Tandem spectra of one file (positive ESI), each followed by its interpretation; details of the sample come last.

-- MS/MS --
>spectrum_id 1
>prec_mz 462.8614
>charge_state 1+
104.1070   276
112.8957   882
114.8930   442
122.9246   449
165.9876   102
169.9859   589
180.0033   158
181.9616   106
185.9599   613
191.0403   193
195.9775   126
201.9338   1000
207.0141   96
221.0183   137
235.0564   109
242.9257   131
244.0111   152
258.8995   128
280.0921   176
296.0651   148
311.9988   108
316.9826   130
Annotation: Small ions: 104.1070 C5H14NO+. Often a marker: 104.1070 (choline); isomers are possible. tR 14 s.

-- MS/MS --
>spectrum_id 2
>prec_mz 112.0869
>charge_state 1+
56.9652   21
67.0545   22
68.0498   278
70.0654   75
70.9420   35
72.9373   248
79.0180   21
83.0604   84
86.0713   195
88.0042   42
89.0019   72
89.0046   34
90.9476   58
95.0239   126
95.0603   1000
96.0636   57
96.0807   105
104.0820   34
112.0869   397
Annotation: [M+H]+ of C5H9N3; best candidate, uncertain: Histamine, NCCc1c[nH]cn1. tR 14 s.
Peak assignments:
- 112.0869 precursor
- 95.0603 C5H7N2+ loss of NH3
- 86.0713 C3H8N3+ loss of C2H2
- 83.0604 C4H7N2+ loss of CH3N
- 70.0654 C4H8N+ loss of CH2N2
- 68.0498 C4H6N+ loss of CH4N2
Structure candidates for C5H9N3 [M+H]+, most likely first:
- 56% Histamine, NCCc1c[nH]cn1
- 44% not listed

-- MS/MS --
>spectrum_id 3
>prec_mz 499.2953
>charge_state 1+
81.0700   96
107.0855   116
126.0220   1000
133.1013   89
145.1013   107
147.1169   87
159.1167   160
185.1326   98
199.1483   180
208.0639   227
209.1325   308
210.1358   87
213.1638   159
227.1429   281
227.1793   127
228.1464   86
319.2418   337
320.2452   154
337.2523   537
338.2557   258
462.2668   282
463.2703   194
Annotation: Formula candidates: C24H43N4O5S+ (95% of fragment height). Small ions: 159.1167 C12H15+, 147.1169 C11H15+, 145.1013 C11H13+, 133.1013 C10H13+, 107.0855 C8H11+, 81.0700 C6H9+. tR 217 s.

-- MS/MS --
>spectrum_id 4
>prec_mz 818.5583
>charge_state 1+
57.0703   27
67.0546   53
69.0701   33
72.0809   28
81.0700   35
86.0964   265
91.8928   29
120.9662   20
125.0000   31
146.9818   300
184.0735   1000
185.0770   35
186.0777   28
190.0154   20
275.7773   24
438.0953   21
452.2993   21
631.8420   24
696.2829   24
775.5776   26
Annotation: Small ions: 86.0964 C5H12N+, 67.0546 C5H7+. tR 412 s.

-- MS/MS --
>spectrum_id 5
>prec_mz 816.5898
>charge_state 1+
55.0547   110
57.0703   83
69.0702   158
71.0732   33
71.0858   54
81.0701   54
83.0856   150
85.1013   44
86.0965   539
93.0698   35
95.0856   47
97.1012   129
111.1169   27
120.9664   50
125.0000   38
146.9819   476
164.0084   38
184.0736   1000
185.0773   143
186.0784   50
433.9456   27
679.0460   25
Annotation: Best ion formula, uncertain: C46H84NNaO7P+. Class: Glycerophospholipids. tR 416 s.
Peak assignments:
- 146.9819 C2H5NaO4P+
- 97.1012 C7H13+
- 95.0856 C7H11+
- 86.0965 C5H12N+
- 85.1013 C6H13+
- 83.0856 C6H11+
- 81.0701 C6H9+
- 71.0858 C5H11+
- 69.0702 C5H9+
- 57.0703 C4H9+
- 55.0547 C4H7+

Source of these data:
Sample origin: Mus sp.
Mass spectrometer: Q Exactive
Material: small intestine lumen contents
Title: Mice GI lumen contents
Keywords: Metabolomics, Mice, Mice GI contents
